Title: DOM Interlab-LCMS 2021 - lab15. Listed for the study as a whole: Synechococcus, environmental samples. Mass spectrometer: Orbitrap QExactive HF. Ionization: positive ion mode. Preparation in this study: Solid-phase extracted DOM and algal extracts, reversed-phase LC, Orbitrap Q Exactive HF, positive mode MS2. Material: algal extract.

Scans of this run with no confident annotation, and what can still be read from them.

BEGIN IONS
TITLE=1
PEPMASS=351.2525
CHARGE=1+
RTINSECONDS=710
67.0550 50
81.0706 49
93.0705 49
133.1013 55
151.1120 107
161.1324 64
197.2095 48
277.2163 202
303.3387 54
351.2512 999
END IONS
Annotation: Tentative formulas, best first: C21H35O4+ (86% of fragment height). If C21H35O4+: fragment formulas: 277.2163 C18H29O2+, 161.1324 C12H17+, 151.1120 C10H15O+, 133.1013 C10H13+, 93.0705 C7H9+, 81.0706 C6H9+, 67.0550 C5H7+. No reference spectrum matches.

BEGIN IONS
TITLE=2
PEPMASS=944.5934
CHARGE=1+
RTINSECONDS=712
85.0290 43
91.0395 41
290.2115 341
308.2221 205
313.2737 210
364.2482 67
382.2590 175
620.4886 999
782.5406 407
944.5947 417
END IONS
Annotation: Mass differences fit C6H10O5 to 782.5406, C12H20O10 to 620.4886. Formula: undetermined. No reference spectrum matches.

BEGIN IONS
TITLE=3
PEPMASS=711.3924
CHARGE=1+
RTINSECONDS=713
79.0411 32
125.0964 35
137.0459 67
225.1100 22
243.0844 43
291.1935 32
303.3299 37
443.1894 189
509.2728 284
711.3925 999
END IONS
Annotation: Low-mass fragments fit 137.0459 C5H5N4O+, 125.0964 C8H13O+. Tentative formulas, best first: C33H55N6O11+ (82% of fragment height). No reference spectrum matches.

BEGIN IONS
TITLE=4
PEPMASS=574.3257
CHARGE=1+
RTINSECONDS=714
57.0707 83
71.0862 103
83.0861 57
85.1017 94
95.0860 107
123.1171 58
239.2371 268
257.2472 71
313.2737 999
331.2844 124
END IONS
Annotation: Tentatively the lipid SQMG 16:0 (C25H48O11S, [M+NH4]+).
Fragment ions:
57.0707 C4H9+
71.0862 C5H11+
83.0861 C6H11+
85.1017 C6H13+
95.0860 C7H11+
123.1171 C9H15+
239.2371 C16H31O+
313.2737 C19H37O3+
331.2844 C19H39O4+

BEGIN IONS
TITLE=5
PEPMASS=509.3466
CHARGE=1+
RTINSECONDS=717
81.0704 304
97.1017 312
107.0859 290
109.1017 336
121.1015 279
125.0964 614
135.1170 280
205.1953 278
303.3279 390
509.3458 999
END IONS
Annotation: Low-mass fragments fit 135.1170 C10H15+, 125.0964 C8H13O+, 121.1015 C9H13+, 109.1017 C8H13+, 107.0859 C8H11+, 97.1017 C7H13+, 81.0704 C6H9+. Formula: undetermined. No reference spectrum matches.

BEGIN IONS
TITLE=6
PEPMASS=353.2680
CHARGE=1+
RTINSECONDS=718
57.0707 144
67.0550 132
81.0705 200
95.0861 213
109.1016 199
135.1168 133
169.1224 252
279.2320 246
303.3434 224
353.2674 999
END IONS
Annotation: Low-mass fragments fit 135.1168 C10H15+, 109.1016 C8H13+, 95.0861 C7H11+, 81.0705 C6H9+, 67.0550 C5H7+, 57.0707 C4H9+. Formula: undetermined. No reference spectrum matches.

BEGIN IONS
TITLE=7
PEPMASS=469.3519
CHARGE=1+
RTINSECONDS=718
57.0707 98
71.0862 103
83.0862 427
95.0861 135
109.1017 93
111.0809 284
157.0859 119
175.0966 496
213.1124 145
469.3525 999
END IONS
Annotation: Tentative composition C27H49O6+.
Fragment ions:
57.0707 C4H9+
71.0862 C5H11+
83.0862 C6H11+
95.0861 C7H11+
109.1017 C8H13+
111.0809 C7H11O+
157.0859 C8H13O3+
175.0966 C8H15O4+
213.1124 C11H17O4+
469.3525 C27H49O6+ precursor

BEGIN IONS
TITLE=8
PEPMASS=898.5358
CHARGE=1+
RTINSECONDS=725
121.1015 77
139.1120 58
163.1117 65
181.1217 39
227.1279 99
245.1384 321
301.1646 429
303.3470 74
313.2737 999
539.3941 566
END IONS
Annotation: C43H80NO18+; most likely C43H76O18 as [M+NH4]+. No structure assigned.
Fragment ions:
121.1015 C9H13+
139.1120 C9H15O+
163.1117 C11H15O+
227.1279 C12H19O4+
245.1384 C12H21O5+
301.1646 C15H25O6+
313.2737 C19H37O3+
539.3941 C31H55O7+

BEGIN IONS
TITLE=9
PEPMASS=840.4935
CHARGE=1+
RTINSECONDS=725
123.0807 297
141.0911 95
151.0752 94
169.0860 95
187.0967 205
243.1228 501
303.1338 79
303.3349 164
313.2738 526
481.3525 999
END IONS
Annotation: Low-mass fragments fit 141.0911 C8H13O2+, 123.0807 C8H11O+. Formula: undetermined. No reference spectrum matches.

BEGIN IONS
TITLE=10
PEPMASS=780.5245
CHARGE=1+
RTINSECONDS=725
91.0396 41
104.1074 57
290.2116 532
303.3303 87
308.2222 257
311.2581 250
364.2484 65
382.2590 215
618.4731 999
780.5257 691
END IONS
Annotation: Mass differences fit C6H10O5 to 618.4731. Low-mass fragments fit 104.1074 C5H14NO+. Formula: undetermined. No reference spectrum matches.

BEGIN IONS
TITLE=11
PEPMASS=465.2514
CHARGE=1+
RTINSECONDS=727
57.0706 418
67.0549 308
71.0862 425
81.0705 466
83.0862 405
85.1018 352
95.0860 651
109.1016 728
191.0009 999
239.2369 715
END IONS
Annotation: Low-mass fragments fit 109.1016 C8H13+, 95.0860 C7H11+, 85.1018 C6H13+, 83.0862 C6H11+, 81.0705 C6H9+, 71.0862 C5H11+, 67.0549 C5H7+, 57.0706 C4H9+. Tentative formulas, best first: C22H41O8S+ (100% of fragment height). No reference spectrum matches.

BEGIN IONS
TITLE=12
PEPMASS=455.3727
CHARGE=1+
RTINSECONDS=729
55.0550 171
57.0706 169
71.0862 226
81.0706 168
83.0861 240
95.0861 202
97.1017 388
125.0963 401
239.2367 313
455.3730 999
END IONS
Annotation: Tentative composition C27H51O5+.
Fragment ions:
55.0550 C4H7+
57.0706 C4H9+
71.0862 C5H11+
81.0706 C6H9+
83.0861 C6H11+
95.0861 C7H11+
97.1017 C7H13+
125.0963 C8H13O+
239.2367 C16H31O+
455.3730 C27H51O5+ precursor

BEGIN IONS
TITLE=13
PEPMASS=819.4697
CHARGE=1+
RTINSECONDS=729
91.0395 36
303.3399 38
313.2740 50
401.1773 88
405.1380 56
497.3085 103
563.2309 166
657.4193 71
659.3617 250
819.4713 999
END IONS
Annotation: Mass differences fit C6H10O5 to 657.4193. Low-mass fragments fit 91.0395 C3H7O3+. Formula: undetermined. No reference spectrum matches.

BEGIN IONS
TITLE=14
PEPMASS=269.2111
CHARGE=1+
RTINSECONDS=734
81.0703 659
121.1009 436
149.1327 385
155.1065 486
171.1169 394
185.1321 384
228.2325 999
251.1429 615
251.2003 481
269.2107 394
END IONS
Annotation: Ion formula C16H29O3+; adduct and structure open.

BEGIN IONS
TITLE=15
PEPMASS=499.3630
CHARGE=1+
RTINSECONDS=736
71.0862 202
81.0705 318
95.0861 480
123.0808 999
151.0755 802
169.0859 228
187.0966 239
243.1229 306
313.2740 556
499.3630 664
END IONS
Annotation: Tentative composition C28H51O7+.
Fragment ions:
71.0862 C5H11+
81.0705 C6H9+
95.0861 C7H11+
123.0808 C8H11O+
151.0755 C9H11O2+
169.0859 C9H13O3+
187.0966 C9H15O4+
243.1229 C12H19O5+
313.2740 C19H37O3+
499.3630 C28H51O7+ precursor
